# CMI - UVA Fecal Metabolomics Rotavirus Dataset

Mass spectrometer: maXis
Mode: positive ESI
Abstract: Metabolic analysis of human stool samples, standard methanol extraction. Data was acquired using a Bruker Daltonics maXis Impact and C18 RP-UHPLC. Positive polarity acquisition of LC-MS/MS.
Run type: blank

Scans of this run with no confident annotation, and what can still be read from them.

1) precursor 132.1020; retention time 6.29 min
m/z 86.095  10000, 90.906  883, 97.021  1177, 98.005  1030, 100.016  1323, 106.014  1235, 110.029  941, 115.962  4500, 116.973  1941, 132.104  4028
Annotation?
The ion is C6H14NO2+. This scan alone may not settle the call.

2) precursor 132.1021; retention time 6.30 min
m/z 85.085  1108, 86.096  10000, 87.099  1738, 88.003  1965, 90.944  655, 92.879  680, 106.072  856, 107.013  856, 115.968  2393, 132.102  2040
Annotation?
The ion is C6H14NO2+. This scan alone may not settle the call.

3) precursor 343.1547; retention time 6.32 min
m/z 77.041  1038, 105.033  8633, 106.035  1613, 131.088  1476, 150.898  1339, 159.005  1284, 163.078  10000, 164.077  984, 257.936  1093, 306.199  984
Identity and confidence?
The ion is C20H23O5+. Much of the strong signal is not assigned to this ion.

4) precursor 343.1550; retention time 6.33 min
m/z 105.033  9365 "C7H5O+", 143.062  1361, 144.868  1234, 163.076  10000 "C10H11O2+", 172.955  1171, 176.063  1013 "C14H8+•", 217.129  1266, 252.090  1044, 272.895  1329, 272.927  1487
What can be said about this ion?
[M+H]+ of C20H22O5; probably Di(propylene glycol) dibenzoate, CC(COCC(C)OC(=O)c1ccccc1)OC(=O)c1ccccc1 or a near isomer. (p = 0.79).
Ranked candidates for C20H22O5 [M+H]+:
- Di(propylene glycol) dibenzoate, CC(COCC(C)OC(=O)c1ccccc1)OC(=O)c1ccccc1: 39%
- 2-(2-benzoyloxypropoxy)propyl benzoate, CC(COC(=O)c1ccccc1)OCC(C)OC(=O)c1ccccc1: 24%
- 3-(3-benzoyloxypropoxy)propyl benzoate, O=C(OCCCOCCCOC(=O)c1ccccc1)c1ccccc1: 10%
- 3-(2-benzoyloxypropoxy)propyl benzoate, CC(COCCCOC(=O)c1ccccc1)OC(=O)c1ccccc1: 4%
- none of these: 23%

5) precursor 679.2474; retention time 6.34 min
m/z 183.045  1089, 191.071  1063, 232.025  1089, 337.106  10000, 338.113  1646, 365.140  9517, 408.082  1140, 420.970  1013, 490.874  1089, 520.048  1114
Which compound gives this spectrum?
Ion C35H35N8O5S+, likely [M+H]+ of C35H34N8O5S; structure open. (p = 0.80).
Ranked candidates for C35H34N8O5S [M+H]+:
- [C-]#[N+]C(=Cc1cc2c(s1)-c1ccc(N(C)CCOC(=O)NCc3ccc(COc4nc(N)nc5nc[nH]c45)cc3)cc1C2(C)C)C(=O)OC: 29%
- COC(=O)C(C#N)=Cc1cc2c(s1)-c1ccc(N(C)CCOC(=O)NCc3ccc(COc4nc(N)nc5nc[nH]c45)cc3)cc1C2(C)C: 14%
- none of these: 57%

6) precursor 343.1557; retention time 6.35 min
m/z 105.035  6572 "C7H5O+", 113.059  882, 133.929  1062, 151.939  1002, 163.076  10000 "C10H11O2+", 164.080  1202, 174.962  842, 298.973  822, 310.995  762, 341.266  1323
Annotation?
[M+H]+ of C20H22O5; a weak lead is Di(propylene glycol) dibenzoate, CC(COCC(C)OC(=O)c1ccccc1)OC(=O)c1ccccc1 or something close to it. (p = 0.67).
Ranked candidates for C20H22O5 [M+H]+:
- Di(propylene glycol) dibenzoate, CC(COCC(C)OC(=O)c1ccccc1)OC(=O)c1ccccc1: 41%
- 2-(2-benzoyloxypropoxy)propyl benzoate, CC(COC(=O)c1ccccc1)OCC(C)OC(=O)c1ccccc1: 23%
- 3-(3-benzoyloxypropoxy)propyl benzoate, O=C(OCCCOCCCOC(=O)c1ccccc1)c1ccccc1: 11%
- none of these: 25%

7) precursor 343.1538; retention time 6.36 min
m/z 81.064  1002, 105.033  5269 "C7H5O+", 114.952  917, 134.936  981, 149.058  895, 153.933  895, 163.075  10000 "C10H11O2+", 164.081  1151, 221.883  874, 239.135  895
What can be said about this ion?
[M+H]+ of C20H22O5; probably Di(propylene glycol) dibenzoate, CC(COCC(C)OC(=O)c1ccccc1)OC(=O)c1ccccc1 or a near isomer. Likely class: Benzene and substituted derivatives. (p = 0.75).
Ranked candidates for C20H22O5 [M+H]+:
- Di(propylene glycol) dibenzoate, CC(COCC(C)OC(=O)c1ccccc1)OC(=O)c1ccccc1: 43%
- 2-(2-benzoyloxypropoxy)propyl benzoate, CC(COC(=O)c1ccccc1)OCC(C)OC(=O)c1ccccc1: 17%
- 3-(3-benzoyloxypropoxy)propyl benzoate, O=C(OCCCOCCCOC(=O)c1ccccc1)c1ccccc1: 6%
- none of these: 34%

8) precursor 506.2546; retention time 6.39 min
m/z 105.069  10000 "C8H9+", 106.072  1194, 111.046  1262, 119.049  2534 "C8H7O+", 129.054  1031 "C6H9O3+", 226.970  462, 230.064  588, 249.111  2322, 369.168  761, 383.152  665
Best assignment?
Ion C30H36NO6+, likely [M+NH4]+ of C30H32O6; structure open. This scan alone may not settle the call. (p = 0.75).
Ranked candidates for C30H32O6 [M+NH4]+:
- Cc1ccc(C2OCC(C3OC(c4ccc(C)cc4)OC4COC(c5ccc(C)cc5)OC43)O2)cc1: 14%
- none of these: 86%
